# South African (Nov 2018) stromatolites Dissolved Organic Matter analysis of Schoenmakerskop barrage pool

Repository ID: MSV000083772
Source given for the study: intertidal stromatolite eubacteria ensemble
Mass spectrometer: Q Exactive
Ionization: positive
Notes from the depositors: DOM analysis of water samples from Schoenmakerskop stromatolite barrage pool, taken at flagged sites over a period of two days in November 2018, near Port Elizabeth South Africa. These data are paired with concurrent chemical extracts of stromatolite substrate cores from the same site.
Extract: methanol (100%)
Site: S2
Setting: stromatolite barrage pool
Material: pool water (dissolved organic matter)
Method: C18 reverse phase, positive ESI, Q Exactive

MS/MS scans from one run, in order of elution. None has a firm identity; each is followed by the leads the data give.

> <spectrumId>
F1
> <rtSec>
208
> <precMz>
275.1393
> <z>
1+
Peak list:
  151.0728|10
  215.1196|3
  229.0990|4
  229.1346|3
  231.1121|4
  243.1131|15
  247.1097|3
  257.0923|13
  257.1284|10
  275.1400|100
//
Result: Composition C15H19N2O3+; not identified further.

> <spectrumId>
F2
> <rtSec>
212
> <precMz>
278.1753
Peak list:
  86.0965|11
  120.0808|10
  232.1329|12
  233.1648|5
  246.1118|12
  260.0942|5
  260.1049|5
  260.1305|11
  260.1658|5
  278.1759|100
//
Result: Ion formula probably C16H24NO3+.

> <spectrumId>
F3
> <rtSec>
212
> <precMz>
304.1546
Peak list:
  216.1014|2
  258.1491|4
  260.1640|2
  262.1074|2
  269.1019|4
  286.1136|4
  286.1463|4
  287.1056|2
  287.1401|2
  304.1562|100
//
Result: Mass differences fit C3H6 to 262.1074, CO2 to 260.1640, CH2O2 to 258.1491. No formula scored well. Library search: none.

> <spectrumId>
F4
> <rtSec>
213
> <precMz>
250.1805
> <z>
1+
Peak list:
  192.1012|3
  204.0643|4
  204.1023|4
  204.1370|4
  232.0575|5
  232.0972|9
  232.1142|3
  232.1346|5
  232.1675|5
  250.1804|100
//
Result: Ion formula probably C15H24NO2+.

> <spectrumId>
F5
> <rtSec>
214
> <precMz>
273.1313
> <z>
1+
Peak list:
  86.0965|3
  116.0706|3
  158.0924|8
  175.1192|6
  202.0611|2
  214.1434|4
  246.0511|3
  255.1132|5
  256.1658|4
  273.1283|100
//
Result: Low-mass fragments fit 158.0924 C6H12N3O2+, 116.0706 C5H10NO2+, 86.0965 C5H12N+. Possible markers: 86.0965 (leucine or isoleucine immonium). No formula scored well. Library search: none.

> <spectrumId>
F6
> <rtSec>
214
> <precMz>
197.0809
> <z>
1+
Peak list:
  95.0492|8 [C6H7O+ loss of C4H6O3]
  125.0597|26 [C7H9O2+ loss of C3H4O2]
  133.1012|3
  137.0598|4
  141.0546|6 [C7H9O3+ loss of C3H4O]
  151.0390|100 [C8H7O3+ loss of C2H6O]
  151.0751|9 [C9H11O2+ loss of CH2O2]
  179.0703|36 [C10H11O3+ loss of H2O]
  179.1055|6
  197.0828|18 [C10H13O4+ (precursor)]
//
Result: [M+H]+ of C10H12O4; best candidate, uncertain: beta-Hydroxypropiovanillone, COc1cc(C(=O)CCO)ccc1O. Likely class: Organooxygen compounds.
Chance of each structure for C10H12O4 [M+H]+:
- beta-Hydroxypropiovanillone, COc1cc(C(=O)CCO)ccc1O, p=58%
- 3-hydroxy-1-(3-hydroxy-4-methoxyphenyl)propan-1-one, COc1ccc(C(=O)CCO)cc1O, p=3%
- something else, p=39%

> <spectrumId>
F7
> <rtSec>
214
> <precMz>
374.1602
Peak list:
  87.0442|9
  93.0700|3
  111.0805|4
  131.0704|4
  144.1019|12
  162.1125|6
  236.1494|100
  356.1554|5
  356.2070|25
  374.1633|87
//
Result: Low-mass fragments fit 162.1125 C7H16NO3+, 144.1019 C7H14NO2+, 87.0442 C4H7O2+. Tentative formulas, best first: C20H24NO6+, score 0.49. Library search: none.

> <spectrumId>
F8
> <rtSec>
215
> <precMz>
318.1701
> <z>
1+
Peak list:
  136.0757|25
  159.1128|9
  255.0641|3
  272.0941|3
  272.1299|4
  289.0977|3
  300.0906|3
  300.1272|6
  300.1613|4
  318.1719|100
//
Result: Low-mass fragments fit 159.1128 C7H15N2O2+, 136.0757 C8H10NO+. Possible markers: 136.0757 (tyrosine immonium). No formula scored well. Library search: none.

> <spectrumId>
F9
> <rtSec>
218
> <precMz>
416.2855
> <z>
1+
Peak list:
  89.0598|100 [C4H9O2+]
  133.0859|95 [C6H13O3+]
  177.1122|33 [C8H17O4+]
  283.1750|7 [C12H27O7+ loss of C6H15NO2]
  327.2015|5 [C14H31O8+ loss of C4H11NO]
  335.1115|6
  363.1434|6
  371.2277|61 [C16H35O9+ loss of C2H7N]
  381.1140|7
  416.2849|10 [C18H42NO9+ (precursor)]
//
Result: C18H42NO9+; most likely C18H38O9 as [M+NH4]+. No structure assigned. Likely class: Organooxygen compounds.
Chance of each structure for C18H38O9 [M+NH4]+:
- 3,6,9,12,15,18,21,24-octaoxahexacosan-1-ol, CCOCCOCCOCCOCCOCCOCCOCCOCCO, p=41%
- something else, p=59%

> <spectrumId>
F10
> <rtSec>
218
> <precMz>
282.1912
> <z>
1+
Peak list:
  87.0442|4
  89.0598|100 [C4H9O2+ loss of C8H19NO4]
  133.0859|43 [C6H13O3+ loss of C6H15NO3]
  177.1122|34 [C8H17O4+ loss of C4H11NO2]
  183.1133|3
  236.1107|5
  264.0878|7
  264.1219|6
  264.1607|4
  282.1879|40 [C12H28NO6+ (precursor)]
//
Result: Likely 18-Crown-6, C1COCCOCCOCCOCCOCCO1 (C12H24O6, [M+NH4]+). Likely class: Organooxygen compounds.
Chance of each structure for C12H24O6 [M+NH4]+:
- 18-Crown-6, C1COCCOCCOCCOCCOCCO1, p=77%
- something else, p=23%

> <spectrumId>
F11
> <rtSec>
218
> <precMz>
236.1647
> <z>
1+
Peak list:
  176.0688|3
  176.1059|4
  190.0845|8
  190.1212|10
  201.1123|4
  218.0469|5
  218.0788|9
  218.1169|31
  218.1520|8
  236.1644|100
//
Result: Ion formula probably C14H22NO2+.

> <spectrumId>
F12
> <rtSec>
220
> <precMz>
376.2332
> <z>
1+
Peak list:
  81.0700|3
  95.0855|8 [C7H11+]
  123.0803|3
  144.1018|14 [C7H14NO2+]
  162.1123|2
  236.1492|98 [C10H22NO5+ loss of C8H12O2]
  340.2119|10 [C18H30NO5+ loss of 2 H2O]
  358.2223|53 [C18H32NO6+ loss of H2O]
  376.2337|100 [C18H34NO7+ (precursor)]
//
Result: Tentatively the lipid LDGTS 8:1;O (C18H33NO7, [M+H]+).

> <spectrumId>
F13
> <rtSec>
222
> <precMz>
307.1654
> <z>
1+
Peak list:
  125.0709|3 [C6H9N2O+ loss of C10H14O3]
  247.1076|2 [C13H15N2O3+ loss of C3H8O]
  261.1219|3
  261.1598|3 [C15H21N2O2+ loss of CH2O2]
  271.1066|2
  275.1029|3
  275.1394|4 [C15H19N2O3+ loss of CH4O]
  289.1181|10
  289.1546|9 [C16H21N2O3+ loss of H2O]
  307.1667|100 [C16H23N2O4+ (precursor)]
//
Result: C16H23N2O4+; most likely C16H22N2O4 as [M+H]+. No structure assigned.

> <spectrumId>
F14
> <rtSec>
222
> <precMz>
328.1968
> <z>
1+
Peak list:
  87.0441|14 [C4H7O2+]
  89.0597|100 [C4H9O2+]
  133.0858|67 [C6H13O3+ loss of C7H17NO5]
  177.1121|21 [C8H17O4+ loss of C5H13NO4]
  227.0221|18
  229.0014|68
  229.1548|11
  247.0120|19
  283.1750|57 [C12H27O7+ loss of CH3NO]
  311.1715|10
//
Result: [M+NH4]+ of C13H26O8; best candidate, uncertain: O=COCCOCCOCCOCCOCCOCCO.
Chance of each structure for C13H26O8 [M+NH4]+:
- O=COCCOCCOCCOCCOCCOCCO, p=67%
- something else, p=33%

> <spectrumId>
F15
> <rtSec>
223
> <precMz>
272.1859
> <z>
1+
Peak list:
  87.0442|8 [C4H7O2+ loss of C10H19NO2]
  98.0600|9 [C5H8NO+ loss of C9H18O3]
  101.0598|19 [C5H9O2+ loss of C9H17NO2]
  140.1070|16 [C8H14NO+ loss of C6H12O3]
  168.1018|15 [C9H14NO2+ loss of C5H12O2]
  183.0999|25
  204.1231|100 [C9H18NO4+ loss of C5H8]
  237.1121|8
  254.0797|26
  272.1857|56 [C14H26NO4+ (precursor)]
//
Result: Ion formula probably C14H26NO4+.

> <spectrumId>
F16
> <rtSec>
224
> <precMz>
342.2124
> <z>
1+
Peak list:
  86.0965|16
  87.0441|15 [C4H7O2+]
  89.0597|57 [C4H9O2+]
  116.0706|10
  133.0859|49 [C6H13O3+]
  177.1124|8 [C8H17O4+ loss of C6H15NO4]
  199.1805|9
  239.1489|100 [C10H23O6+ loss of C4H9NO2]
  307.1177|10
  325.1274|6
//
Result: C14H32NO8+; most likely C14H28O8 as [M+NH4]+. No structure assigned.
Chance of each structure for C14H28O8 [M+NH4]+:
- COC(=O)CCOCCOCCOCCOCCOCCO, p=5%
- CC(C)(OCCOCCOCCOCCOCCO)C(=O)O (in silico), p=4%
- formylmethyl hexaethylene glycol, O=CCOCCOCCOCCOCCOCCOCCO, p=3%
- something else, p=88%

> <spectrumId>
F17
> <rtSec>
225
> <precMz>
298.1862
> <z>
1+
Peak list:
  87.0441|100 [C4H7O2+]
  89.0598|5 [C4H9O2+]
  116.0706|8
  151.0754|5 [C9H11O2+ loss of C3H17NO5]
  209.1285|5
  235.1092|13
  252.1403|5
  253.1186|11
  280.1394|7
  281.1021|5
//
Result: C12H28NO7+; most likely C12H24O7 as [M+NH4]+. No structure assigned. A better scan would help confirm this.

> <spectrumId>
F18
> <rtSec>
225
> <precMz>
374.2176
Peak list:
  93.0699|5 [C7H9+]
  111.0804|6 [C7H11O+]
  139.0753|2 [C8H11O2+]
  144.1019|10 [C7H14NO2+]
  162.1123|2
  236.1492|54 [C10H22NO5+ loss of C8H10O2]
  269.1382|1
  356.1579|1
  356.2072|23 [C18H30NO6+ loss of H2O]
  374.2179|100 [C18H32NO7+ (precursor)]
//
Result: Tentatively the lipid LDGTS 8:2;O (C18H31NO7, [M+H]+).

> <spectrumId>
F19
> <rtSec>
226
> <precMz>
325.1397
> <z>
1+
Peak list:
  81.0337|11 [C5H5O+]
  99.0441|7 [C5H7O2+]
  175.0870|5 [C10H11N2O+ loss of C5H10O5]
  191.0815|100 [C10H11N2O2+ (*n1c(=O)c(=O)[nH]c2cc(C)c(C)cc21)]
  248.0365|3
  279.1707|3
  289.1167|4
  307.1296|33 [C15H19N2O5+ loss of H2O]
  307.1652|3
  325.1422|16 [C15H21N2O6+ (precursor)]
//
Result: Likely Quinoxalinedione + 2Methyl +, Cc1cc2[nH]c(=O)c(=O)n(CC(O)C(O)C(O)CO)c2cc1C (C15H20N2O6, [M+H]+). Likely class: Diazanaphthalenes.
Chance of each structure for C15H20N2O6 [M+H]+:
- Quinoxalinedione + 2Methyl +, Cc1cc2[nH]c(=O)c(=O)n(CC(O)C(O)C(O)CO)c2cc1C, p=83%
- something else, p=17%

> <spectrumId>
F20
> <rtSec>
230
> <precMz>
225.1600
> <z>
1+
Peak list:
  98.0600|8 [C5H8NO+ loss of C7H13NO]
  99.0440|4 [C5H7O2+ loss of C7H14N2]
  119.0855|5 [C9H11+ loss of C3H10N2O2]
  123.0803|4 [C8H11O+ loss of C4H10N2O]
  140.1069|19 [C8H14NO+ loss of C4H7NO]
  152.0342|8
  165.0907|4 [C10H13O2+ loss of C2H8N2]
  179.0697|4
  180.0654|7
  225.1598|100 [C12H21N2O2+ (precursor)]
//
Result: C12H21N2O2+; most likely C12H20N2O2 as [M+H]+. No structure assigned.
Chance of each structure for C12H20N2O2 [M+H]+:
- 1-[4-(2-oxopyrrolidin-1-yl)butyl]pyrrolidin-2-one, O=C1CCCN1CCCCN1CCCC1=O, p=11%
- N-[4-[[(E)-but-2-enoyl]amino]butyl]but-2-enamide, CC=CC(=O)NCCCCNC(=O)C=CC, p=6%
- something else, p=83%

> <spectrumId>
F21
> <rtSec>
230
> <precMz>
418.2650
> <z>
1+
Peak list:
  85.0285|9 [C4H5O2+]
  87.0442|100 [C4H7O2+]
  89.0598|22 [C4H9O2+]
  131.0703|31 [C6H11O3+]
  133.0860|17 [C6H13O3+]
  175.0968|25 [C8H15O4+]
  365.1220|11
  383.1333|12
  400.1402|10
  400.1911|8
//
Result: C17H40NO10+; most likely C17H36O10 as [M+NH4]+. No structure assigned.
Chance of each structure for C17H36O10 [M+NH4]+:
- COC(O)COCCOCCOCCOCCOCCOCCOCCO, p=26%
- something else, p=74%

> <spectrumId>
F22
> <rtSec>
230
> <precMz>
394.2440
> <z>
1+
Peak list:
  144.1019|7 [C7H14NO2+]
  164.0921|5 [C6H14NO4+]
  236.1494|56 [C10H22NO5+ loss of C8H14O3]
  312.1815|10 [C16H26NO5+ loss of C2H10O3]
  320.1327|8
  330.1922|10 [C16H28NO6+ loss of C2H8O2]
  344.2072|21 [C17H30NO6+ loss of CH6O2]
  362.1421|7
  362.2176|100 [C17H32NO7+ loss of CH4O]
  376.1390|7
//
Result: C18H36NO8+; most likely C18H35NO8 as [M+H]+. No structure assigned.

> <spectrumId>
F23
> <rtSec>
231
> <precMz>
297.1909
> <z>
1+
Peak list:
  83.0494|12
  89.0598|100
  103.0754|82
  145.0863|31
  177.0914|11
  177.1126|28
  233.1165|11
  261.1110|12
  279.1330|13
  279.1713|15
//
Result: Low-mass fragments fit 103.0754 C5H11O2+, 89.0598 C4H9O2+, 83.0494 C5H7O+. Possible markers: 89.0598 (polyethylene glycol unit). Tentative formulas, best first: C13H29O7+, score 0.46. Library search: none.

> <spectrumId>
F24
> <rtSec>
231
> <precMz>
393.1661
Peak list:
  301.1181|32 [C16H17N2O4+ loss of C3H8O3]
  302.1019|10 [C16H16NO5+ loss of C3H9NO2]
  311.1284|6
  319.1289|75 [C16H19N2O5+ loss of C3H6O2]
  333.1443|7 [C17H21N2O5+ loss of C2H4O2]
  357.1357|7
  361.1396|60 [C18H21N2O6+ loss of CH4O]
  375.1131|8
  375.1505|15
  393.1651|100 [C19H25N2O7+ (precursor)]
//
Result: Ion formula probably C19H25N2O7+.

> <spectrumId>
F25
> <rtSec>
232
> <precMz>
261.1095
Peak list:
  144.0555|3
  215.1040|100 [C12H16NaO2+ loss of CH2O2]
  243.1131|5
  243.1495|2
  261.1106|66 [C13H18NaO4+ (precursor)]
//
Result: C13H18NaO4+; most likely C13H18O4 as [M+Na]+. No structure assigned. This ion alone may not settle the call.

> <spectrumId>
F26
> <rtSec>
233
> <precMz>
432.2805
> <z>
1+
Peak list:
  87.0442|5 [C4H7O2+]
  89.0597|100 [C4H9O2+ (*CCOCCO)]
  131.0702|2
  133.0858|71 [C6H13O3+ (*CCOCCOCCO)]
  177.1120|22 [C8H17O4+ (*CCOCCOCCOCCO)]
  221.1382|3
  371.2277|3
  415.2536|19 [C18H39O10+ loss of NH3]
//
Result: Likely Nonaethylene glycol, OCCOCCOCCOCCOCCOCCOCCOCCOCCO (C18H38O10, [M+NH4]+). Likely class: Organooxygen compounds.
Chance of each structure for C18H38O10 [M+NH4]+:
- Nonaethylene glycol, OCCOCCOCCOCCOCCOCCOCCOCCOCCO, p=88%
- something else, p=12%

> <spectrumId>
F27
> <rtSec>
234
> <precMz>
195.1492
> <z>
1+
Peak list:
  93.0699|12 [C7H9+ loss of C4H10N2O]
  107.0855|13 [C8H11+ loss of C3H8N2O]
  113.0709|24 [C5H9N2O+ loss of C6H10]
  135.0805|16 [C9H11O+ loss of C2H8N2]
  135.1167|15 [C10H15+ loss of CH4N2O]
  139.0863|14 [C7H11N2O+ loss of C4H8]
  149.0959|16 [C10H13O+ loss of CH6N2]
  149.1074|14 [C9H13N2+ loss of C2H6O]
  177.1026|10
  195.1491|100 [C11H19N2O+ (precursor)]
//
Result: Ion formula probably C11H19N2O+.

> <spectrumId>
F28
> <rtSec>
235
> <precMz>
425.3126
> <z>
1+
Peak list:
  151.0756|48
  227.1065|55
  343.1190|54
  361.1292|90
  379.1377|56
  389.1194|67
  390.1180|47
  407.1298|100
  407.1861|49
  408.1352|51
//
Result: Ion formula probably C22H41N4O4+. A better scan would help confirm this.

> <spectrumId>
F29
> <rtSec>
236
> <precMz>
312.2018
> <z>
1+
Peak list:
  87.0442|100 [C4H7O2+]
  89.0597|83 [C4H9O2+]
  103.0754|14 [C5H11O2+]
  107.0703|7 [C4H11O3+]
  131.0703|36 [C6H11O3+ loss of C7H19NO4]
  133.0859|58 [C6H13O3+ loss of C7H17NO4]
  175.0966|27
  177.1122|11 [C8H17O4+ loss of C5H13NO3]
  209.1384|9 [C9H21O5+ loss of C4H9NO2]
  312.2016|43 [C13H30NO7+ (precursor)]
//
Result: C13H30NO7+; most likely C13H26O7 as [M+NH4]+. No structure assigned.
Chance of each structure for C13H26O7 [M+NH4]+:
- COCCOCCOCCOCCOCCC(=O)OC, p=29%
- OCCOCCOCCOCCOCCOCC1CO1, p=4%
- COCCOCCOCCOCCOCCOCC=O, p=4%
- something else, p=63%

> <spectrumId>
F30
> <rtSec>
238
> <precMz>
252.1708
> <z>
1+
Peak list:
  109.0761|100 [C6H9N2+ loss of C7H13NO2]
  126.0913|10 [C7H12NO+ loss of C6H10N2O]
  192.1012|8 [C11H14NO2+ loss of C2H8N2]
  194.1175|48 [C11H16NO2+ loss of C2H6N2]
  206.1167|9 [C12H16NO2+ loss of CH6N2]
  234.0759|11
  234.1121|20
  234.1618|24
  235.1442|21 [C13H19N2O2+ loss of NH3]
  252.1714|66 [C13H22N3O2+ (precursor)]
//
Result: Ion formula probably C13H22N3O2+. This ion alone may not settle the call.
